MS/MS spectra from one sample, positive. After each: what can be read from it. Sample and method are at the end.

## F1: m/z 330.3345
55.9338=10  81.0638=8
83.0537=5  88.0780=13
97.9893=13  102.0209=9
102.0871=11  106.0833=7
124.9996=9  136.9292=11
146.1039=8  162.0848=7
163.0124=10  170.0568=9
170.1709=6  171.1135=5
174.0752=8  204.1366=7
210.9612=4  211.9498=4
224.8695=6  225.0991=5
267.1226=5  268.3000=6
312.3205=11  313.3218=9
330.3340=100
The ion is C20H44NO2+. A better scan would help confirm this. tR 413 s.

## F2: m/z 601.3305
98.9796=11  102.0650=12
103.0717=9  125.0952=10[C8H13O+]
156.1816=9  162.9921=10
163.0606=8[C6H11O5+]  166.0801=10
255.1726=7  277.2201=7
285.2706=11  286.1852=8
286.2785=9  305.2169=10
309.0667=11  310.2315=7
333.3210=8  341.3043=100[C21H41O3+]
342.3036=43  343.3069=8
380.7718=9  415.9450=9
447.1060=8  482.2608=10
485.2651=15[C25H42O7P+]  486.2615=11
545.3344=9  565.1057=9
Tentatively the lipid LPI 18:0 (C27H53O12P, [M+H]+). A better scan would help confirm this. tR 419 s.

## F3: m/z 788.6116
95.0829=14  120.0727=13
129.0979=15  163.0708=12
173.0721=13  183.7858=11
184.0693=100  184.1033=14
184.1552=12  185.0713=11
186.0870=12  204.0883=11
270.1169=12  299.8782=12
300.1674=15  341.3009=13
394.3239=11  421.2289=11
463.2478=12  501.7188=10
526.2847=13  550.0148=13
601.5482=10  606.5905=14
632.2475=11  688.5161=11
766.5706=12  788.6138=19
Best ion formula, uncertain: C44H87NO8P+. tR 423 s.

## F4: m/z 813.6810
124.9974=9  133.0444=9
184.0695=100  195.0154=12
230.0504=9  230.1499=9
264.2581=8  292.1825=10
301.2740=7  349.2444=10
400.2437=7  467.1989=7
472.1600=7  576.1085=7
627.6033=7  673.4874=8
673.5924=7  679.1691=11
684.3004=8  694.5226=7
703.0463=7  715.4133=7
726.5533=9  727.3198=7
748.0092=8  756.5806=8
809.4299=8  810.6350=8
Best ion formula, uncertain: C47H94N2O6P+. tR 424 s.

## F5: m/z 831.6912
146.8187=6  153.1804=5
164.0092=6[C4H7NO4P+]  175.1315=6[C9H19O3+]
184.0708=100  185.0746=23
204.0829=6  252.2694=5[C17H34N+]
264.2647=9  307.2700=7
343.2174=7  343.3039=6
349.3304=6  436.2654=7
468.1219=5  515.1580=6
529.7480=6  556.2197=5
571.2764=5  580.4883=5
631.3090=6  646.9741=5
647.6113=5  689.6369=15
698.6949=6  706.2505=6
793.0676=6  831.6985=8[precursor]
Best ion formula, uncertain: C47H96N2O7P+. tR 434 s.

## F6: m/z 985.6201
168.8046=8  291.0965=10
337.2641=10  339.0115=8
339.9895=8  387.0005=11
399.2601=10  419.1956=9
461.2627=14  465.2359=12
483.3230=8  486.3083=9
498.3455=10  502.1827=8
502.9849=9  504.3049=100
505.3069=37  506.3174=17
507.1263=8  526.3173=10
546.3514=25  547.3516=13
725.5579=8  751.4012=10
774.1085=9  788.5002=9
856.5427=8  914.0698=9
Best ion formula, uncertain: C46H96N2NaO14P2+. A better scan would help confirm this. tR 442 s.

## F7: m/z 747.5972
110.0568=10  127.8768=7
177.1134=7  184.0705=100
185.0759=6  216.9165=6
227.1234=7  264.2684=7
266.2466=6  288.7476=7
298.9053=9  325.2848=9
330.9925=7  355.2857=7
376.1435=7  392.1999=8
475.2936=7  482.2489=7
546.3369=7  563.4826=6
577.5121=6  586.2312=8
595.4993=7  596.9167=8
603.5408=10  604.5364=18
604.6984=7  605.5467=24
Best ion formula, uncertain: C41H84N2O7P+. This ion alone may not settle the call. tR 451 s.

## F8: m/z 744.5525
113.0467=12  133.0790=10
177.1182=11  184.0712=100
184.1043=12  185.0765=10
189.9767=11  192.0787=10
194.9984=23  196.1668=13
197.0951=15[C14H13O+]  327.2058=10[C18H32O3P+]
353.3810=11  356.7524=14
469.2799=10  490.3194=10
512.3646=10  558.4540=11
571.4905=10  601.5114=10
603.5331=19[C39H71O4+]  604.5254=12[C38H70NO4+]
604.5638=10[C39H74NO3+]  605.5444=18
606.5505=11  698.4904=11
702.4575=12  741.5228=11
Best ion formula, uncertain: C41H79NO8P+. Likely class: Glycerophospholipids. tR 451 s.

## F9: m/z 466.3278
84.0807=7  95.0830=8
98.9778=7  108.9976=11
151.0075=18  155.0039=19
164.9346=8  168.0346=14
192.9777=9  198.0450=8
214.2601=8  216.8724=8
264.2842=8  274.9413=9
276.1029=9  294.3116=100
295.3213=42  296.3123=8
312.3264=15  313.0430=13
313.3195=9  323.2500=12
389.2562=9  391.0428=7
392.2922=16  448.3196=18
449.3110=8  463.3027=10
The ion is C23H49NO6P+. tR 455 s.

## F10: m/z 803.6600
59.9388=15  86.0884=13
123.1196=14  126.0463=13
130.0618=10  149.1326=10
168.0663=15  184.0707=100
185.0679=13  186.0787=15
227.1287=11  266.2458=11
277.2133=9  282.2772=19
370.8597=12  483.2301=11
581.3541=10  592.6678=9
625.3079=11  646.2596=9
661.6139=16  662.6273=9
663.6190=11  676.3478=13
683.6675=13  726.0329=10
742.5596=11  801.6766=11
Best ion formula, uncertain: C45H92N2O7P+. A better scan would help confirm this. tR 461 s.

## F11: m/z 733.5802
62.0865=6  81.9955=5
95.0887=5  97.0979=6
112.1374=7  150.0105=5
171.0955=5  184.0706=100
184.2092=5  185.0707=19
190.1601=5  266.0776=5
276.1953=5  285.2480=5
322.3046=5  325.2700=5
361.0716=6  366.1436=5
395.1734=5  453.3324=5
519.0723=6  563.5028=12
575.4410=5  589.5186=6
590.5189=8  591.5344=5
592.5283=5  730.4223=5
Best ion formula, uncertain: C40H82N2O7P+. A better scan would help confirm this. tR 464 s.

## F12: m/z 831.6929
184.0712=100  185.0740=24
264.2680=7[C18H34N+]  304.2525=4
343.2199=6  551.4942=5
630.6268=5  631.6207=6
647.6013=5[C41H79N2O3+]  648.3802=4
648.6221=5  689.6193=5[C41H86O5P+]
689.6586=5  831.6908=13[precursor]
Best ion formula, uncertain: C47H96N2O7P+. tR 466 s.

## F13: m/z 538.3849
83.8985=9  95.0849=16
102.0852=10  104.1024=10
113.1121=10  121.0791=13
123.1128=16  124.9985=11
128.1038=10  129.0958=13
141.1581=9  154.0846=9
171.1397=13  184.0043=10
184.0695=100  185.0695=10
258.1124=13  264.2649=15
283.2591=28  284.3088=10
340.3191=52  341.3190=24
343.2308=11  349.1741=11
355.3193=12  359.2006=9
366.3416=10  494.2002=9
Best ion formula, uncertain: C27H57NO7P+. tR 467 s.

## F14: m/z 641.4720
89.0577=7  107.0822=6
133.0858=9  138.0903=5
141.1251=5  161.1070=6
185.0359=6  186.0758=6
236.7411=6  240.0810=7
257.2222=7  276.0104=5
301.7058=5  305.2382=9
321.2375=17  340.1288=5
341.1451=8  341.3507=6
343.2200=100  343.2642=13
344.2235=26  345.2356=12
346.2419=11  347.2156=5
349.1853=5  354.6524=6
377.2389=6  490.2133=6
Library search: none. Candidate ion formulas, none certain: C35H65N2O8+ 0.17. tR 468 s.

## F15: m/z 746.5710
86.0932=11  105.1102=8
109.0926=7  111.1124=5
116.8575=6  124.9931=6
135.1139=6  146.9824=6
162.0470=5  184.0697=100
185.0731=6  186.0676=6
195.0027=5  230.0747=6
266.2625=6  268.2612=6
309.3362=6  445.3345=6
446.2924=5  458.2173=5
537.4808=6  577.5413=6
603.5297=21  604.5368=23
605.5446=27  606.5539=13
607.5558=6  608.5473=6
The ion is C41H81NO8P+. tR 469 s.

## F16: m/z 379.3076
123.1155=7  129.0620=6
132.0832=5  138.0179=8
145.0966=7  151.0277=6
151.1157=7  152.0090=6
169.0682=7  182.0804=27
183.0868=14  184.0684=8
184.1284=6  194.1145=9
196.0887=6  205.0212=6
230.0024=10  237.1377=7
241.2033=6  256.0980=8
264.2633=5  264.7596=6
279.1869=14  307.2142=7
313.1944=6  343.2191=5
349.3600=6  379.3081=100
Best ion formula, uncertain: C24H40N2Na+. A better scan would help confirm this. tR 479 s.

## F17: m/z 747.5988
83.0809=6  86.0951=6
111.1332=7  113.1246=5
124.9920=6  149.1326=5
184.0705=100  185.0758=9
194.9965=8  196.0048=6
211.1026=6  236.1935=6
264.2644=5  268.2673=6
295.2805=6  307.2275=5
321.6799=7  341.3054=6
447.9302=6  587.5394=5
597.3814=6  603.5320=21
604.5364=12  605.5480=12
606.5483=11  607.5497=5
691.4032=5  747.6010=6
Best ion formula, uncertain: C41H84N2O7P+. tR 486 s.

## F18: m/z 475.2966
86.1108=16  93.0662=10
105.0655=10  140.0715=8
149.0748=13  156.1348=15
166.0575=10  184.0503=11
194.9936=10  249.1627=10
251.0454=54[C12H12O4P+]  252.0456=25
253.2683=12  264.2684=11
307.1056=100[C16H20O4P+]  308.1103=14
309.1129=13  345.2332=11
363.1718=39[C20H28O4P+]  364.1696=11
366.4295=9  367.2557=9
394.3248=17  416.1853=12
423.3046=9  434.3121=8
457.3332=10  473.4448=13
Best ion formula, uncertain: C28H44O4P+. tR 498 s.
Possible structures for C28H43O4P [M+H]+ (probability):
CC(C)(C)CC(C)(C)c1ccc(OP(=O)(O)Oc2ccc(C(C)(C)CC(C)(C)C)cc2)cc1: 0.38
bis(2,4-ditert-butylphenyl) hydrogen phosphate, CC(C)(C)c1ccc(OP(=O)(O)Oc2ccc(C(C)(C)C)cc2C(C)(C)C)c(C(C)(C)C)c1: 0.06
something else: 0.56

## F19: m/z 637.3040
147.1133=16  184.0673=7
239.0447=7  295.1067=5
337.0208=23  337.0723=4
393.0838=51[C15H23O8P2+]  469.1093=8
525.1791=41[C25H35O8P2+]  526.1870=18
581.2410=100[C29H43O8P2+ (loss of C4H8)]  581.3254=6
582.2473=51  583.2478=11
583.3520=5  637.3065=39[precursor]
Best ion formula, uncertain: C33H51O8P2+. tR 520 s.
Possible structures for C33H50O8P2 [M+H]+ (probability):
CC(C)(C)c1ccc(OP2(=O)OCC3(CO2)COP(=O)(Oc2ccc(C(C)(C)C)cc2C(C)(C)C)OC3)c(C(C)(C)C)c1: 0.47
something else: 0.53

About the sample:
Species named by the depositors: Homo sapiens
Instrument: maXis
Preparation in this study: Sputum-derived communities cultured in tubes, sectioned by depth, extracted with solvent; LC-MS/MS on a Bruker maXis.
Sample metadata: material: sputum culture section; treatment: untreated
Project: 3D WinCF Tubes
Accession: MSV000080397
